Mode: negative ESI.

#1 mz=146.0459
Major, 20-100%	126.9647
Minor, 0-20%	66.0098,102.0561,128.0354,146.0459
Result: The ion is C5H8NO4-. Some main peaks are unassigned, so the spectrum may be mixed.

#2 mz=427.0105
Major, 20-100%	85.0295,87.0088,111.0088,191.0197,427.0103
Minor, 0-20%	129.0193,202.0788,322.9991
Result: Formula candidates: C17H13Cl2N2O7- 0.53. If C17H13Cl2N2O7-: peaks explained: 322.9991 C14H9Cl2N2O3-, 191.0197 C6H7O7-, 129.0193 C5H5O4-, 111.0088 C5H3O3-, 87.0088 C3H3O3-, 85.0295 C4H5O2-.

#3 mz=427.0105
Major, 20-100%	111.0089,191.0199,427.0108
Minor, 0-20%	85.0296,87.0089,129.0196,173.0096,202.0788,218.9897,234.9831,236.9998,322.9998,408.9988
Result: By mass alone: 111.0089 C5H3O3-, 87.0089 C3H3O3-. Formula candidates: C17H13Cl2N2O7- 0.25.

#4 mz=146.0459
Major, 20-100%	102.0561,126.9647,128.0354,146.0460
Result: The ion is C5H8NO4-.

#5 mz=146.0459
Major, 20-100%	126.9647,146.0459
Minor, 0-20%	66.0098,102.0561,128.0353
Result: The ion is C5H8NO4-. Some main peaks are unassigned, so the spectrum may be mixed.

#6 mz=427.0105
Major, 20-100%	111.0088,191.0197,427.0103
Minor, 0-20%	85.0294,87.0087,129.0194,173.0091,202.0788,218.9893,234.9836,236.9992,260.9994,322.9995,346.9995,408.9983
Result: By mass alone: 111.0088 C5H3O3-, 87.0087 C3H3O3-. Formula candidates: C15H13N2O9P2- 0.10.

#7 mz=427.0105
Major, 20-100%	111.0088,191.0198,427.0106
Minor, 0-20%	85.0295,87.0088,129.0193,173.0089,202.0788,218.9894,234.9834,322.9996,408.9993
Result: By mass alone: 111.0088 C5H3O3-, 87.0088 C3H3O3-, 85.0295 C4H5O2-. Formula candidates: C17H13Cl2N2O7- 0.27.

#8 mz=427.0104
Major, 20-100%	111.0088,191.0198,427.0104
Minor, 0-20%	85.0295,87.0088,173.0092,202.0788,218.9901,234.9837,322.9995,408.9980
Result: By mass alone: 111.0088 C5H3O3-, 87.0088 C3H3O3-. Formula candidates: C15H13N2O9P2- 0.10.

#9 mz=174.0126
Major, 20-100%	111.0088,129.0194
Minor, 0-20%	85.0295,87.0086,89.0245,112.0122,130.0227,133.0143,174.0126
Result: Tentatively Aconitic acid, O=C(O)C=C(CC(=O)O)C(=O)O (C6H6O6, [M-H]-). What was isolated is the M+1 isotope of that ion. (p = 0.69).

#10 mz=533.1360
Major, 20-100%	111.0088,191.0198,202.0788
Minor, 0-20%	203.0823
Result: Likely formula C18H30O18 ([M-H]-, ion C18H29O18-). This scan alone may not settle the call. (p = 0.91).
Peaks:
- 191.0198: C6H7O7-
- 111.0088: C5H3O3-

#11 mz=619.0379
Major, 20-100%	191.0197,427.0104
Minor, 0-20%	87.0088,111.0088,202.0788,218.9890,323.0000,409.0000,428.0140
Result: By mass alone: 111.0088 C5H3O3-. Formula candidates: C17H19N2O23- 0.29.

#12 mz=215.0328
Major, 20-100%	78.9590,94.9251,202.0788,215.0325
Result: The ion is C5H12O7P-. This scan alone may not settle the call.

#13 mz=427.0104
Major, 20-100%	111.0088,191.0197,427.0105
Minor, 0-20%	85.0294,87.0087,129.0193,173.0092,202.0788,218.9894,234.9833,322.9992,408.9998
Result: By mass alone: 111.0088 C5H3O3-, 87.0087 C3H3O3-. Formula candidates: C17H13Cl2N2O7- 0.27.

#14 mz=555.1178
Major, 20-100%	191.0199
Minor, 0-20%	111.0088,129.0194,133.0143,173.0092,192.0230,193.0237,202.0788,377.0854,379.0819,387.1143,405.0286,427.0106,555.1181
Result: Likely formula C18H30O18 ([M+Na-2H]-, ion C18H28NaO18-). This ion alone may not settle the call. (p = 0.89).
Peaks:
- 555.1181: precursor
- 405.0286: C12H14NaO14- loss of C6H14O4
- 191.0199: C6H7O7-
- 111.0088: C5H3O3-

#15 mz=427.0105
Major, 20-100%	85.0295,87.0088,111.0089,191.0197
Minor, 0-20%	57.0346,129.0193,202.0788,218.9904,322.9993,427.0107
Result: By mass alone: 129.0193 C5H5O4-, 111.0089 C5H3O3-, 87.0088 C3H3O3-, 85.0295 C4H5O2-, 57.0346 C3H5O-. Formula candidates: C17H13Cl2N2O7- 0.16.
